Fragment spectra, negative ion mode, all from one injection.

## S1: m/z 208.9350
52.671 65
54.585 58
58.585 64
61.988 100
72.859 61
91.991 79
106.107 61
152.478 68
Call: Reads as inorganic or metal-containing ion. A better scan would help confirm this. (p = 0.78). It comes off at 27.5 min. CE 53.

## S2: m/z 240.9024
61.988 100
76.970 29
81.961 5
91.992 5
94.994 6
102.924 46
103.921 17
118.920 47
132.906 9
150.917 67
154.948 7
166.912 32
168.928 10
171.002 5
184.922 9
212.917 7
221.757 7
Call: Reads as inorganic or metal-containing ion. (p = 0.80). It comes off at 27.7 min. CE 53.

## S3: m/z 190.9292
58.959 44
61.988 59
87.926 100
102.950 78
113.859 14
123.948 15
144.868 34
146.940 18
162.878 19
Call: Reads as inorganic or metal-containing ion. (p = 0.80). It comes off at 27.5 min. CE 53.

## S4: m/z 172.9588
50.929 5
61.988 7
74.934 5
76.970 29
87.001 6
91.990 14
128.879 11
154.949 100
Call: Reads as inorganic or metal-containing ion. (p = 0.80). It comes off at 27.7 min. CE 53.

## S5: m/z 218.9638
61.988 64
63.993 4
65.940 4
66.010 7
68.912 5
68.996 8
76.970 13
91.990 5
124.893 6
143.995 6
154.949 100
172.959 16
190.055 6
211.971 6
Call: Precursor loses CH2O2 to 172.959, CH2O2 + H2O to 154.949. It comes off at 27.6 min. CE 53.

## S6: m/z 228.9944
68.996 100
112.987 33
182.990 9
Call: Composition C4H3F6O4-; not identified further. Likely class: Organooxygen compounds. (p = 0.99). It comes off at 27.7 min. CE 53.
Peaks:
182.990 = C3HF6O2-
68.996 = CF3-

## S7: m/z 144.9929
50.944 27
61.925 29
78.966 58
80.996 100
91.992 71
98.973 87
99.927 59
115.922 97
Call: Reads as inorganic or metal-containing ion. (p = 0.80). It comes off at 27.5 min. CE 53.

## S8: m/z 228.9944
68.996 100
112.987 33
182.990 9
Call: Composition C4H3F6O4-; not identified further. Likely class: Organooxygen compounds. (p = 0.99). It comes off at 27.3 min. CE 53.
Peaks:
182.990 = C3HF6O2-
68.996 = CF3-

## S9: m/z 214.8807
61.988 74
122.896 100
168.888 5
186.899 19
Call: Reads as inorganic or metal-containing ion. (p = 0.80). It comes off at 27.7 min. CE 53.

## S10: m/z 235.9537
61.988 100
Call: Candidate ion formulas, none certain: C5H3ClN3O4S- (62% of fragment height). It comes off at 27.4 min. CE 53.

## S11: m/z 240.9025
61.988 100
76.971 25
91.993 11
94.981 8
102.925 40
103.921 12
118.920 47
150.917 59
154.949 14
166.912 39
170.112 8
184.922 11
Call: Reads as inorganic or metal-containing ion. (p = 0.80). It comes off at 27.3 min. CE 53.

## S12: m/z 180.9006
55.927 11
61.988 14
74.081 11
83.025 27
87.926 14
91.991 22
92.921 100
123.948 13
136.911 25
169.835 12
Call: Reads as inorganic or metal-containing ion. (p = 0.80). It comes off at 27.4 min. CE 53.

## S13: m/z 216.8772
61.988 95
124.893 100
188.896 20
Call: Reads as inorganic or metal-containing ion. (p = 0.80). It comes off at 27.4 min. CE 53.

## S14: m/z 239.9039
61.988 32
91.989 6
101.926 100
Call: Reads as inorganic or metal-containing ion. (p = 0.80). It comes off at 27.6 min. CE 53.

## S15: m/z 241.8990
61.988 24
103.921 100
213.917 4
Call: Reads as inorganic or metal-containing ion. (p = 0.80). It comes off at 27.4 min. CE 53.

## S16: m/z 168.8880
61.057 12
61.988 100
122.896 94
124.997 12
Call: Reads as inorganic or metal-containing ion. (p = 0.80). It comes off at 27.5 min. CE 53.

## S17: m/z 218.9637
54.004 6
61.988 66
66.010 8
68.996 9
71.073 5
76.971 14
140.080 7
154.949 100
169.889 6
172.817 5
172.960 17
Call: Precursor loses CH2O2 to 172.960, CH2O2 + H2O to 154.949. It comes off at 27.2 min. CE 53.

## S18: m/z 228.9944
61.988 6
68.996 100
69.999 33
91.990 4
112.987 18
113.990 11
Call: Composition C4H3F6O4-; not identified further. Likely class: Organooxygen compounds. A better scan would help confirm this. (p = 0.97). It comes off at 27.2 min. CE 53.
Peaks:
112.987 = C2F3O2-
68.996 = CF3-

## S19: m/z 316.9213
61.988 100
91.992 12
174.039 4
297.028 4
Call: Likely salt cluster ion: N4O12Na3-. A better scan would help confirm this. (p = 0.83). It comes off at 27.7 min. CE 53.

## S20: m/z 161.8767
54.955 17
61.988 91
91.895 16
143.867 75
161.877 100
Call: Reads as inorganic or metal-containing ion. (p = 0.65). It comes off at 27.3 min. CE 53.

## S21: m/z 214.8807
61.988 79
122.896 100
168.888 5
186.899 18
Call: Reads as inorganic or metal-containing ion. (p = 0.80). It comes off at 27.3 min. CE 53.

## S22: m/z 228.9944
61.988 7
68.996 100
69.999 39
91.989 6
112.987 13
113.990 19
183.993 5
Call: Composition C4H3F6O4-; not identified further. Likely class: Organooxygen compounds. A better scan would help confirm this. (p = 0.97). It comes off at 27.6 min. CE 53.
Peaks:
68.996 = CF3-

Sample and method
Acquired on: Thermo Q Exactive Orbitrap
Run type: blank
Project: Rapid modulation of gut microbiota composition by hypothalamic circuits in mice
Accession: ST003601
